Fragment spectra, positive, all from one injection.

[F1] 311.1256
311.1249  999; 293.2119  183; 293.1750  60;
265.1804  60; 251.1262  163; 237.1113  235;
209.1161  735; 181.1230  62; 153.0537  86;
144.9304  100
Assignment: Ion formula probably C19H19O4+. This spectrum alone may not be enough to confirm it. Observed at 28 s.

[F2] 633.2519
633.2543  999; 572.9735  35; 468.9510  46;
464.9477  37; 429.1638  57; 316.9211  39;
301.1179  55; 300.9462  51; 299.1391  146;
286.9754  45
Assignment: Ion formula probably C33H37N4O9+. This spectrum alone may not be enough to confirm it. Observed at 24 s.

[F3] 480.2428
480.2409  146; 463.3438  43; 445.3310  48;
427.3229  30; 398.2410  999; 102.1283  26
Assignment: Formula candidates: C21H38NO11+ (score 0.30, explains 55%). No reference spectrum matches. Observed at 37 s.

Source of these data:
Source: Homo sapiens
Preparation in this study: Serum lipid extraction.
Method: LC-QTOF positive mode
Clinical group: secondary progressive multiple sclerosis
Material: serum
Dataset: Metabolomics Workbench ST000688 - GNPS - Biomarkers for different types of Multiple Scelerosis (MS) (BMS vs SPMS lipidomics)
Keywords: Metabolomics Workbench, ST000688, MS analysis
